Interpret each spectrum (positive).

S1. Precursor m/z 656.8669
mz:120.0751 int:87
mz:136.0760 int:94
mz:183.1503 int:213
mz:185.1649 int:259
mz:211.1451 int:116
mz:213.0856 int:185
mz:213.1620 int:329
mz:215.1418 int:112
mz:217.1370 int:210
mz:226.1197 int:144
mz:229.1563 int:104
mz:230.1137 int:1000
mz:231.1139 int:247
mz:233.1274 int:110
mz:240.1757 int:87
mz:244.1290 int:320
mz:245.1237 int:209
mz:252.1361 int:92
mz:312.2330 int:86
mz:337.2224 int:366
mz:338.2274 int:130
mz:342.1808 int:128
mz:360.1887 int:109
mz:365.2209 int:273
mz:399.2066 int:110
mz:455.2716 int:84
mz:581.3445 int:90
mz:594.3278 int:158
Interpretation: Fragments with one fitting formula: 136.0760 C8H10NO+. No confident formula. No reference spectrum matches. RT = 306 s

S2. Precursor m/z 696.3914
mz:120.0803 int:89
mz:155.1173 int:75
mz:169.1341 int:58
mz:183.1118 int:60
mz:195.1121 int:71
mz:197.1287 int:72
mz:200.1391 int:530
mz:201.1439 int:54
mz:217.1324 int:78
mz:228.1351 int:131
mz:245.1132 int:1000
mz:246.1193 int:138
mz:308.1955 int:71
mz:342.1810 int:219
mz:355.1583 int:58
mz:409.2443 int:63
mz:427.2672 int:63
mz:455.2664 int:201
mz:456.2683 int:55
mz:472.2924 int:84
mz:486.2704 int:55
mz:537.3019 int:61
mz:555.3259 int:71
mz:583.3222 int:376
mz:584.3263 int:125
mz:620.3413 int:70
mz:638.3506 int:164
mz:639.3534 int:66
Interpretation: Fragments with one fitting formula: 169.1341 C9H17N2O+, 120.0803 C8H10N+. No confident formula. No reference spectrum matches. RT = 335 s

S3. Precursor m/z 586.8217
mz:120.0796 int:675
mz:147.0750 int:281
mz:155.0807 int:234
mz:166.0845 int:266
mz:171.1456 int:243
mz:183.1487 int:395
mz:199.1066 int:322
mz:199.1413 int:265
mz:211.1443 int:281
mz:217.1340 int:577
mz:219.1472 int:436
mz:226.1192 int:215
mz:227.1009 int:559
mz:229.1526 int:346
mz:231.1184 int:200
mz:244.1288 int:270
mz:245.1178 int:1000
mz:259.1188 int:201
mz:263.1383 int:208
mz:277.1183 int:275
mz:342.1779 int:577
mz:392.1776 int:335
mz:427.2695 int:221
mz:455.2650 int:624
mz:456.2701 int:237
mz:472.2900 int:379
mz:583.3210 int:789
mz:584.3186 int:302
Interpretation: Fragments with one fitting formula: 147.0750 C5H11N2O3+. No confident formula. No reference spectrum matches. RT = 322 s

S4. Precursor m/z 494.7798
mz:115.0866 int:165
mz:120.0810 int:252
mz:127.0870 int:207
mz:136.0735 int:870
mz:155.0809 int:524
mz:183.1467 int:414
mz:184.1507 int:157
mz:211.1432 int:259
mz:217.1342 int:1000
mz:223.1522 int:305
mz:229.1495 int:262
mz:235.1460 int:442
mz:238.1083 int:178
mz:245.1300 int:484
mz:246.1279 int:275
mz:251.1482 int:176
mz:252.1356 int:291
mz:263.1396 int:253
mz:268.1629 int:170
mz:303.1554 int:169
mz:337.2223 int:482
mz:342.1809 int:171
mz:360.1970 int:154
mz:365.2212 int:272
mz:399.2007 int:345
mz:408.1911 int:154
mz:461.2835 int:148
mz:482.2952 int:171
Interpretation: Fragments with one fitting formula: 127.0870 C6H11N2O+, 120.0810 C8H10N+, 115.0866 C5H11N2O+. No confident formula. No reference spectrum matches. RT = 313 s

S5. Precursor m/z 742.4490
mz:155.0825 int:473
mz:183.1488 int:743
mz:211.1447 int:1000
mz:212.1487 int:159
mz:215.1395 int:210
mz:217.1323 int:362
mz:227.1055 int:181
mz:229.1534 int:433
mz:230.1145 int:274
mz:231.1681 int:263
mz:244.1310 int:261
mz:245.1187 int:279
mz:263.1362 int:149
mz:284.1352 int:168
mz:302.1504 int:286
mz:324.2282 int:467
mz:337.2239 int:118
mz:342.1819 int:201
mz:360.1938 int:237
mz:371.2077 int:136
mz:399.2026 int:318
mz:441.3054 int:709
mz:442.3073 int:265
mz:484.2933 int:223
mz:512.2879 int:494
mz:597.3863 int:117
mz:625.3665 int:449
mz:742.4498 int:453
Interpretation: [M+H]+ of C38H59N7O8; a weak lead is CCC(C)C(NC(=O)C(NC(=O)C1CCCN1C(=O)C(Cc1ccccc1)NC(=O)C1CCCN1C(=O)CN)C(C)CC)C(=O)NC(C(=O)O)C(C)C or something close to it. Likely class: Polypeptides. RT = 314 s.
Candidates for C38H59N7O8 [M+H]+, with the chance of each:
CCC(C)C(NC(=O)C(NC(=O)C1CCCN1C(=O)C(Cc1ccccc1)NC(=O)C1CCCN1C(=O)CN)C(C)CC)C(=O)NC(C(=O)O)C(C)C (23%)
CCC(C)C(NC(=O)C1CCCN1C(=O)C(Cc1ccccc1)NC(=O)C1CCCN1C(=O)CN)C(=O)NC(CC(C)C)C(=O)NC(C(=O)O)C(C)C (16%)
something else (61%)
Peak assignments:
183.1488 = C10H19N2O+
211.1447 = C11H19N2O2+
215.1395 = C10H19N2O3+
217.1323 = C13H17N2O+
227.1055 = C15H15O2+
229.1534 = C11H21N2O3+
231.1681 = C11H23N2O3+
512.2879 = C27H38N5O5+
742.4498 = precursor

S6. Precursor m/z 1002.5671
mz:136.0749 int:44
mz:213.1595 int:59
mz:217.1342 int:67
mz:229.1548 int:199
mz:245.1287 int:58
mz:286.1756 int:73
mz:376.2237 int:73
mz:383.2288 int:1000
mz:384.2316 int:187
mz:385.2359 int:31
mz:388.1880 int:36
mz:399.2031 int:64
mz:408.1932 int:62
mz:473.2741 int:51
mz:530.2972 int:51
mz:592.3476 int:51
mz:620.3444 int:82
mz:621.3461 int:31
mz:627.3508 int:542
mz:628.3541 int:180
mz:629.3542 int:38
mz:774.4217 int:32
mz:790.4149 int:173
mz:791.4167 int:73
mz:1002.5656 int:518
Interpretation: Ion C52H76N9O11+, likely [M+H]+ of C52H75N9O11; structure open. RT = 316 s.
Peak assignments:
136.0749 = C8H10NO+
213.1595 = C11H21N2O2+
217.1342 = C13H17N2O+
229.1548 = C11H21N2O3+
1002.5656 = precursor

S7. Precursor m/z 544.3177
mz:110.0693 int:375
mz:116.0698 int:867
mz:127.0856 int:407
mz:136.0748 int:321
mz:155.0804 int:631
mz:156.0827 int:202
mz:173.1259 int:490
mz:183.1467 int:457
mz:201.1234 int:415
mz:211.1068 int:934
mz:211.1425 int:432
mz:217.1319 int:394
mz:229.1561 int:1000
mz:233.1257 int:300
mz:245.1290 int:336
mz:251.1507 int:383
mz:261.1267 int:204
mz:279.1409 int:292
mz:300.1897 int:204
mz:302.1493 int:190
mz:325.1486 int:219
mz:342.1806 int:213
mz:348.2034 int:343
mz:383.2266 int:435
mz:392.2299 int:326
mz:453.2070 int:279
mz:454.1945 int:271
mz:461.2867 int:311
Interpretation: Fragments with one fitting formula: 116.0698 C5H10NO2+. No confident formula. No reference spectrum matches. RT = 321 s

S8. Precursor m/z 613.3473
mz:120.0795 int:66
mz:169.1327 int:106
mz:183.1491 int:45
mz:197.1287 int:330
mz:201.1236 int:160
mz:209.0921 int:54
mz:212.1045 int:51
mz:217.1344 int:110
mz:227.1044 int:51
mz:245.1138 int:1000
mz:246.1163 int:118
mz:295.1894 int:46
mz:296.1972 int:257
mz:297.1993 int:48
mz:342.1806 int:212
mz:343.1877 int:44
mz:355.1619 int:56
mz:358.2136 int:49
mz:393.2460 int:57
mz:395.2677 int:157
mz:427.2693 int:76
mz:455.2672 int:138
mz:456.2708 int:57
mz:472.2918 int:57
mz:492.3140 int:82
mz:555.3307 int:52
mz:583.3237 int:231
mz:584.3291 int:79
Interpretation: Best ion formula, uncertain: C29H49N4O10+. RT = 308 s.
Peak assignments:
120.0795 = C8H10N+
169.1327 = C9H17N2O+
183.1491 = C10H19N2O+
197.1287 = C10H17N2O2+
201.1236 = C9H17N2O3+
209.0921 = C10H13N2O3+
227.1044 = C15H15O2+
245.1138 = C10H17N2O5+
355.1619 = C15H23N4O6+
455.2672 = C18H39N4O9+
492.3140 = C24H46NO9+

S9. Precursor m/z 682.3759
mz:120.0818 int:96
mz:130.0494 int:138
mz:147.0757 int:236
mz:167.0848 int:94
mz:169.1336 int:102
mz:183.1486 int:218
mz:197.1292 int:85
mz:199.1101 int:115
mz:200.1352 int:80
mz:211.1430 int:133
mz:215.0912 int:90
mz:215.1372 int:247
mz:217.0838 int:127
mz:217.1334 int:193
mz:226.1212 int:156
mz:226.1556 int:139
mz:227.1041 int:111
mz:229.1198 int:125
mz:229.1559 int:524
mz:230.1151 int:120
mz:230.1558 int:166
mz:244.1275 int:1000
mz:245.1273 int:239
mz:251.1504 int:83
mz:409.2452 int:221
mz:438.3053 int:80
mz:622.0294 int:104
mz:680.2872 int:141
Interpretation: Best ion formula, uncertain: C31H52N7O10+. RT = 315 s.
Peak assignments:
130.0494 = C5H8NO3+
147.0757 = C5H11N2O3+
167.0848 = C13H11+
169.1336 = C9H17N2O+
183.1486 = C10H19N2O+
197.1292 = C10H17N2O2+
199.1101 = C14H15O+
211.1430 = C11H19N2O2+
215.1372 = C10H19N2O3+
217.1334 = C13H17N2O+
226.1212 = C15H16NO+
245.1273 = C14H17N2O2+

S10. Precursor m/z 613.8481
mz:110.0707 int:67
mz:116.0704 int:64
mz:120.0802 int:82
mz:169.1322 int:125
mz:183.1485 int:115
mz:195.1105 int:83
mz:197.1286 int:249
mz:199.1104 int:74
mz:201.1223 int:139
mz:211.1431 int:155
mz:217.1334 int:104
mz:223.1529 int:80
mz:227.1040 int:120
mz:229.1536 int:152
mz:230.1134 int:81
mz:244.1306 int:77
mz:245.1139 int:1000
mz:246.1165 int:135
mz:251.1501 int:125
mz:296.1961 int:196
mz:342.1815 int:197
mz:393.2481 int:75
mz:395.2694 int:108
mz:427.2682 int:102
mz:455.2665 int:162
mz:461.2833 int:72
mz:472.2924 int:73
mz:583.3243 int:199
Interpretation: Fragments with one fitting formula: 120.0802 C8H10N+, 116.0704 C5H10NO2+. No confident formula. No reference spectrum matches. RT = 311 s

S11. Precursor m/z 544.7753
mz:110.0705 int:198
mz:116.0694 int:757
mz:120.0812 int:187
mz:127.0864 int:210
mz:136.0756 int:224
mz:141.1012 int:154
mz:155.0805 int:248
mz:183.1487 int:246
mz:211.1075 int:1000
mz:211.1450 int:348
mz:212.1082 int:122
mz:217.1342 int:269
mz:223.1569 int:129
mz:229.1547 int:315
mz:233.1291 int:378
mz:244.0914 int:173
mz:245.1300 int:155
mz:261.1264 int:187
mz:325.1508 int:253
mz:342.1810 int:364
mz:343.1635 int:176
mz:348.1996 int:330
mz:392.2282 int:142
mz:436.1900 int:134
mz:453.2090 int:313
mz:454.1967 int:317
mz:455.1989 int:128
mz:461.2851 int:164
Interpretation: Fragments with one fitting formula: 120.0812 C8H10N+, 116.0694 C5H10NO2+. No confident formula. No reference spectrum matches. RT = 314 s

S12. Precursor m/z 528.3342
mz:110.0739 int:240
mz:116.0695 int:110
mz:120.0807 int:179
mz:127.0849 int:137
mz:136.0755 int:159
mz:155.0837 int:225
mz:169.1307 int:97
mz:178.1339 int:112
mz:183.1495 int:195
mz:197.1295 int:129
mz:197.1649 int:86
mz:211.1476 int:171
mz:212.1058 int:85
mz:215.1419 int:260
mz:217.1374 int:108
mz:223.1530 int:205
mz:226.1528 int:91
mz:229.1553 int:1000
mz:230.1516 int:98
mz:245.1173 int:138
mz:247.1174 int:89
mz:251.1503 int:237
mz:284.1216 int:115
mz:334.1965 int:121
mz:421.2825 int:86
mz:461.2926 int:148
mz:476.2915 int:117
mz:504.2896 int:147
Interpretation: Fragments with one fitting formula: 120.0807 C8H10N+, 116.0695 C5H10NO2+. No confident formula. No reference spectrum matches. RT = 311 s

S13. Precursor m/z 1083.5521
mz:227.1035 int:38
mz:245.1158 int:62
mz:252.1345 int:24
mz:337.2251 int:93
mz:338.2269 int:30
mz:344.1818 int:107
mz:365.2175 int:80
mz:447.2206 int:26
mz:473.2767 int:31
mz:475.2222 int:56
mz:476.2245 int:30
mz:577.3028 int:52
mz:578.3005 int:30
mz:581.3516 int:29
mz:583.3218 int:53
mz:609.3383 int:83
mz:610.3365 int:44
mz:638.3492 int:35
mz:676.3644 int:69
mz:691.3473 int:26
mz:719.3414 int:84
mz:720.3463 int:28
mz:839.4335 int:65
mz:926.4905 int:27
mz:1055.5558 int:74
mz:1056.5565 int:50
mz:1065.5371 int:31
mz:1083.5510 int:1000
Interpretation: Losses from the precursor: H2O to 1065.5371, CO to 1055.5558. No confident formula. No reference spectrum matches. RT = 354 s

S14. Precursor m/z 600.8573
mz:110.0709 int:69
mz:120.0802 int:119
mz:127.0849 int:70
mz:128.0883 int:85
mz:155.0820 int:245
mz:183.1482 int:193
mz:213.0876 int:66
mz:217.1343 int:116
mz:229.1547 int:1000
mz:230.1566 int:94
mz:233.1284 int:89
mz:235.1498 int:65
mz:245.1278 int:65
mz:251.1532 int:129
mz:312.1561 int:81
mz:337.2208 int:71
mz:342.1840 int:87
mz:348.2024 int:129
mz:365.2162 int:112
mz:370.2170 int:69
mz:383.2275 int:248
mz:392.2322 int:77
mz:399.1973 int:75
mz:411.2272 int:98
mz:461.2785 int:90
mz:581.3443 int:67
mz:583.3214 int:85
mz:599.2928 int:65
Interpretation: Fragments with one fitting formula: 120.0802 C8H10N+. No confident formula. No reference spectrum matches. RT = 345 s

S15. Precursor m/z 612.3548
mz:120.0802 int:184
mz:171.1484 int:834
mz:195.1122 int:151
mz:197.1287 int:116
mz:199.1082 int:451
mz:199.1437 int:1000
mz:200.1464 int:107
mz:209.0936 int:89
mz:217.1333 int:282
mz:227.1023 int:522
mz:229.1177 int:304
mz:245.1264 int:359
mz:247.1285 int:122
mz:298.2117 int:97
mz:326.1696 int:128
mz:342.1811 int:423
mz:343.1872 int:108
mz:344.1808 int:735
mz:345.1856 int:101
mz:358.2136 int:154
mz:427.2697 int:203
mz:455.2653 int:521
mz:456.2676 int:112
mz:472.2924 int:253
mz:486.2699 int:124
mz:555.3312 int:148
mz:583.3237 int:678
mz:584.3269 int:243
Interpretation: Fragments with one fitting formula: 120.0802 C8H10N+. No confident formula. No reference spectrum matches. RT = 318 s

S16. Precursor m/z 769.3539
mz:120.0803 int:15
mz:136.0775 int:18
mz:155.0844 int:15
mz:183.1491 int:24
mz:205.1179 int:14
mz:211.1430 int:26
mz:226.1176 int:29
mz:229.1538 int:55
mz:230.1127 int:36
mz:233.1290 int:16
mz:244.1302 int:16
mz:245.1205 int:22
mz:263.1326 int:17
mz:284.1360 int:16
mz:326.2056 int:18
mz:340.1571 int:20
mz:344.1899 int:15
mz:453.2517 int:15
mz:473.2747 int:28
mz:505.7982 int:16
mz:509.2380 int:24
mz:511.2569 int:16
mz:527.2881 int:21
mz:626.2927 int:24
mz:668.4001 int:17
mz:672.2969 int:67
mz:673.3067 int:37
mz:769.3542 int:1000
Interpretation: Ion C39H50N6NaO9+, likely [M+Na]+ of C39H50N6O9; structure open. This ion alone may not settle the call. RT = 319 s.
Peak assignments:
120.0803 = C8H10N+
155.0844 = C12H11+
183.1491 = C10H19N2O+
769.3542 = precursor

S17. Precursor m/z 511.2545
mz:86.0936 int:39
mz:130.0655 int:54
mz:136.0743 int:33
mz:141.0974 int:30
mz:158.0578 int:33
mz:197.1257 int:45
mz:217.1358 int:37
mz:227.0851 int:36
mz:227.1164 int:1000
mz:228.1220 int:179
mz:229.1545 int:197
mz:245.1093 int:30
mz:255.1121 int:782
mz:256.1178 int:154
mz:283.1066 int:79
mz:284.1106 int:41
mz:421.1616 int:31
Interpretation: Ion C27H35N4O6+, likely [M+H]+ of C27H34N4O6; structure open. A better scan would help confirm this. RT = 328 s.
Peak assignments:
130.0655 = C9H8N+
197.1257 = C10H17N2O2+
227.1164 = C14H15N2O+
229.1545 = C11H21N2O3+
255.1121 = C15H15N2O2+
283.1066 = C16H15N2O3+
284.1106 = C13H18NO6+

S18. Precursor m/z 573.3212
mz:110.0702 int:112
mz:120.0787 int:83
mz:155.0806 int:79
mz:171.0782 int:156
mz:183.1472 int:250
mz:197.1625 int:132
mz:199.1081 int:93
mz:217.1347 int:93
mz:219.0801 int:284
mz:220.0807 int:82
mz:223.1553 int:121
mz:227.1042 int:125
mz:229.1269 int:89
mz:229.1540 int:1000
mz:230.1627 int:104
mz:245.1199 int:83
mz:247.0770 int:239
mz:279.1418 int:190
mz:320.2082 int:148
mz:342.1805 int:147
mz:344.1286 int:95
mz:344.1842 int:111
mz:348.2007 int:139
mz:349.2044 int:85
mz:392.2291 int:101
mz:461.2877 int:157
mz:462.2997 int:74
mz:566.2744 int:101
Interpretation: Best ion formula, uncertain: C25H45N6O9+. The call may need more than this one scan. RT = 331 s.
Peak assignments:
110.0702 = C5H8N3+
155.0806 = C7H11N2O2+
183.1472 = C10H19N2O+
199.1081 = C9H15N2O3+
219.0801 = C16H11O+
223.1553 = C11H19N4O+
229.1269 = C9H17N4O3+
229.1540 = C11H21N2O3+
230.1627 = C14H20N3+
320.2082 = C16H26N5O2+
349.2044 = C14H29N4O6+

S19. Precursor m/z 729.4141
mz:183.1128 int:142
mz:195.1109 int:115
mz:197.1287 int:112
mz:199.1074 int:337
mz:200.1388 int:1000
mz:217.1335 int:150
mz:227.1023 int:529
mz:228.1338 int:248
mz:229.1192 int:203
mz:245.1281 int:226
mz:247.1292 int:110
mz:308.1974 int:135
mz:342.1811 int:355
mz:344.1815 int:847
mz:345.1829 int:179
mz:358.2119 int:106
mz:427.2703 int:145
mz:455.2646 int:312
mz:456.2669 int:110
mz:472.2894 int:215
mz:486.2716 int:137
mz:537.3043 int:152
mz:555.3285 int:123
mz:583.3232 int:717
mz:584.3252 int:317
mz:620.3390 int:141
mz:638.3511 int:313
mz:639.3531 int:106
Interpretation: Losses from the precursor: C3H9NO2 to 638.3511. No confident formula. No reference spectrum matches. RT = 348 s

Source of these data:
Organism or sample type: Staphylococcus aureus
Acquired on: impact
Study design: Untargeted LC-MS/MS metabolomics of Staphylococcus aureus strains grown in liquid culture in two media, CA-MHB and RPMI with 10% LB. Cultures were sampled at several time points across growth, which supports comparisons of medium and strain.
Strain: LAC
Method: positive polarity, MS2
Time: 1.5 h
Medium: CA-MHB
Title: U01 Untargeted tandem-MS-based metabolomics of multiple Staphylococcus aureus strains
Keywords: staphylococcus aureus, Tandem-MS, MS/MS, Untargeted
